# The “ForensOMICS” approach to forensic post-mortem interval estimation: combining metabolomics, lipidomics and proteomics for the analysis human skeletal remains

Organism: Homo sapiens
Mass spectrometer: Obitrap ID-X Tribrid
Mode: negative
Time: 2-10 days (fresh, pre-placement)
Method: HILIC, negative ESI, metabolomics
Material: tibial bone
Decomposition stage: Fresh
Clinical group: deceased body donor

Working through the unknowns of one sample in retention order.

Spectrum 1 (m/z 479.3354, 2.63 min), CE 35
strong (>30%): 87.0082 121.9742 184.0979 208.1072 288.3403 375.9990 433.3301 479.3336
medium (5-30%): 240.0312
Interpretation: Tentative composition C28H47O6-. A better scan would help confirm this.

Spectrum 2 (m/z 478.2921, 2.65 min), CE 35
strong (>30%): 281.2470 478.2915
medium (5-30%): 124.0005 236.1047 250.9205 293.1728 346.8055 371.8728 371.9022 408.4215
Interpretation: Tentatively the lipid LPE 18:1 (C23H46NO7P, [M-H]-). A better scan would help confirm this.
Annotated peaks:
- 236.1047 C9H19NO4P-
- 281.2470 C18H33O2-
- 478.2915 C23H45NO7P- precursor

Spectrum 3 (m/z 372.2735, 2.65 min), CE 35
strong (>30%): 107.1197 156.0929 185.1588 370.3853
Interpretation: Tentative composition C20H38NO5-. A better scan would help confirm this. Some main peaks are unassigned, so the spectrum may be mixed.

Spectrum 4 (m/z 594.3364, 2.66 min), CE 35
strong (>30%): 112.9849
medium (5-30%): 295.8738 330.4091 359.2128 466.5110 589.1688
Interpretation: Tentative composition C26H54NNaO10P-. Another ion of the same compound would help confirm this.
Annotated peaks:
- 112.9849 C2H2NaO4-

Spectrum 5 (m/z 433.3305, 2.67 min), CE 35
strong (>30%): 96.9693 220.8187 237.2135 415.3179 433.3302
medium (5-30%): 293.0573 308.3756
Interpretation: Ion formula C27H45O4-; adduct and structure open. A better scan would help confirm this. Some main peaks are unassigned, so the spectrum may be mixed.

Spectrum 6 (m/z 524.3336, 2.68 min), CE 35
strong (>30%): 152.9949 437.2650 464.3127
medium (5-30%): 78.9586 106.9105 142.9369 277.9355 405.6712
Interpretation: Tentative composition C25H51NO8P-. The spectrum may be mixed.
Annotated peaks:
- 78.9586 O3P-
- 152.9949 C3H6O5P-
- 437.2650 C21H42O7P-
- 464.3127 C23H47NO6P-

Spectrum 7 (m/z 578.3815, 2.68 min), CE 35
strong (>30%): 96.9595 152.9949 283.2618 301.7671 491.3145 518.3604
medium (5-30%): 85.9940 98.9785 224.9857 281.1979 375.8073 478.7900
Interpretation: Tentative composition C29H57NO8P-. A better scan would help confirm this.
Annotated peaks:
- 152.9949 C3H6O5P-
- 283.2618 C18H35O2-
- 491.3145 C25H48O7P-
- 518.3604 C27H53NO6P-

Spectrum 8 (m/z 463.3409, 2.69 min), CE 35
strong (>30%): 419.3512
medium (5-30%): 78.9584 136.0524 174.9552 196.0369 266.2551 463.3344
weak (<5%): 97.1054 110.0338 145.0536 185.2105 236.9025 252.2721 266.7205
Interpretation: Tentative composition C28H47O5-. A better scan would help confirm this. The spectrum may be mixed.
Possible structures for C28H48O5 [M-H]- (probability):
- 5-Thca, CC(C)CCCC(C)C1CCC2C3C(O)CC4(C(=O)O)CC(O)CCC4(C)C3CC(O)C12C (0.07)
- CC(CCC(C)C1CCC2C3C(O)CC4CC(O)CCC4(C)C3CC(O)C12C)C(C)C(=O)O (0.04)
- not listed (0.89)
Annotated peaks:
- 419.3512 C27H47O3-

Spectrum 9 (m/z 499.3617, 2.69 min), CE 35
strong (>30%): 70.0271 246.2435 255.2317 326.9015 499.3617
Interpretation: Ion formula C28H51O7-; adduct and structure open. A better scan would help confirm this.

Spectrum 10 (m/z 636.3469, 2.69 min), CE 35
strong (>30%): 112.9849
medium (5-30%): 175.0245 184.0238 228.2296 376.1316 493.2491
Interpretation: Tentative composition C28H56NNaO11P-. Another ion of the same compound would help confirm this.
Annotated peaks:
- 112.9849 C2H2NaO4-
- 175.0245 C6H7O6-

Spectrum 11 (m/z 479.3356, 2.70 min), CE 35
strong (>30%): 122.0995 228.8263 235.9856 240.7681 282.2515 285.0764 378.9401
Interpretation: Tentative composition C28H47O6-. A better scan would help confirm this. Some main peaks are unassigned, so the spectrum may be mixed. The spectrum may be mixed.

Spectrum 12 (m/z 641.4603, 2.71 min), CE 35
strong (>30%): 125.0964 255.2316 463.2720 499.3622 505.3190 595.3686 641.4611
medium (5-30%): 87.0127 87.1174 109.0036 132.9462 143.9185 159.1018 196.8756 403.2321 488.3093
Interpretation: Tentative composition C36H65O9-.

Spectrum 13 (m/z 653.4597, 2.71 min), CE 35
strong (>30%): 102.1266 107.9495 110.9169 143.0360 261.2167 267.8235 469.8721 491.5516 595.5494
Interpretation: Ion formula C37H65O9-; adduct and structure open. A better scan would help confirm this. Some main peaks are unassigned, so the spectrum may be mixed.

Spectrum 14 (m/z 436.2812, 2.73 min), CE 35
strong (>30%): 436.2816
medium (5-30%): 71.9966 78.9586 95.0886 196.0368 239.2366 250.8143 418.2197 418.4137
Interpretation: Tentatively the lipid LPE O-16:1 (C21H44NO6P, [M-H]-). A better scan would help confirm this.
Annotated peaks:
- 78.9586 O3P-
- 196.0368 C5H11NO5P-
- 239.2366 C16H31O-
- 436.2816 C21H43NO6P- precursor

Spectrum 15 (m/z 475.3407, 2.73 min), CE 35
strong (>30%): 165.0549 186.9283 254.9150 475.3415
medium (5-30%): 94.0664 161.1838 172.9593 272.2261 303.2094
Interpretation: Tentative composition C29H47O5-. A better scan would help confirm this. The spectrum may be mixed.

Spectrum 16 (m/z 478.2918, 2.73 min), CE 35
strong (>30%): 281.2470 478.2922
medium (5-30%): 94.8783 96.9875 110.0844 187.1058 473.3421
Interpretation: Tentative composition C23H45NO7P-.
Annotated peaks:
- 281.2470 C18H33O2-
- 478.2922 C23H45NO7P- precursor

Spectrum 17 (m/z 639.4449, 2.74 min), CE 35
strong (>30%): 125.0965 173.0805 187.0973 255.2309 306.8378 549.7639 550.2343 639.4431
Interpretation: Tentative composition C36H63O9-.
Annotated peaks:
- 125.0965 C8H13O-
- 173.0805 C8H13O4-
- 187.0973 C9H15O4-
- 255.2309 C16H31O2-
- 639.4431 C36H63O9- precursor

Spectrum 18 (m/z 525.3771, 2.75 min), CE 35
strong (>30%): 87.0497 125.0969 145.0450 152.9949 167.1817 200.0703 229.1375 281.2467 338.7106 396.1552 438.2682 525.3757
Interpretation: Ion formula C30H53O7-; adduct and structure open. A better scan would help confirm this. Some main peaks are unassigned, so the spectrum may be mixed.

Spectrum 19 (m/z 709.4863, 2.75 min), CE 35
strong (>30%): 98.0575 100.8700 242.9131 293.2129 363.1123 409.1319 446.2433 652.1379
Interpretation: Ion formula C38H68F3O8-; adduct and structure open. Another ion of the same compound would help confirm this. Some main peaks are unassigned, so the spectrum may be mixed.

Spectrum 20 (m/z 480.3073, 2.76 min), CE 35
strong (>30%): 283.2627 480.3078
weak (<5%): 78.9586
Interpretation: Probably LPE 18:0, C23H48NO7P, as [M-H]-.
Annotated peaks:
- 283.2627 C18H35O2-
- 480.3078 C23H47NO7P- precursor

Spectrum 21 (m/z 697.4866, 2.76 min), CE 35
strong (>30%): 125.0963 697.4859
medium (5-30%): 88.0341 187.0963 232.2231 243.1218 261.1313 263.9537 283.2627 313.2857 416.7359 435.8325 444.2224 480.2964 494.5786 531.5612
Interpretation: Tentative composition C39H69O10-.
Annotated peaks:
- 125.0963 C8H13O-
- 187.0963 C9H15O4-
- 243.1218 C12H19O5-
- 261.1313 C12H21O6-
- 283.2627 C18H35O2-
- 697.4859 C39H69O10- precursor

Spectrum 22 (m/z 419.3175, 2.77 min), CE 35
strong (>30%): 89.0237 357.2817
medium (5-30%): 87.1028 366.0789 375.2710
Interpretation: Tentative composition C26H43O4-. Another ion of the same compound would help confirm this.
Annotated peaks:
- 89.0237 C3H5O3-
- 357.2817 C24H37O2-

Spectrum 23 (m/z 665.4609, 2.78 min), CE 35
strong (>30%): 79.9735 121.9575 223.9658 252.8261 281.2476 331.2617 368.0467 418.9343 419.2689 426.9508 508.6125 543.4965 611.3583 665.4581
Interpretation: Tentative composition C38H65O9-. A better scan would help confirm this. Some main peaks are unassigned, so the spectrum may be mixed.

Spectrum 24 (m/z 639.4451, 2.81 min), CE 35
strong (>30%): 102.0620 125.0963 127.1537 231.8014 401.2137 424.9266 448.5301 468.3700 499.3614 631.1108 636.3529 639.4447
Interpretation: Ion formula C36H63O9-; adduct and structure open. A better scan would help confirm this.

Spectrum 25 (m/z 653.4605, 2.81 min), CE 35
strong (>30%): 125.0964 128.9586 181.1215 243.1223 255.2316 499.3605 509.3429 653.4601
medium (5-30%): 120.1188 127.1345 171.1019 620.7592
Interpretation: Tentative composition C37H65O9-.
Annotated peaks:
- 125.0964 C8H13O-
- 171.1019 C9H15O3-
- 181.1215 C11H17O2-
- 243.1223 C12H19O5-
- 255.2316 C16H31O2-
- 499.3605 C28H51O7-
- 509.3429 C29H49O7-
- 653.4601 C37H65O9- precursor
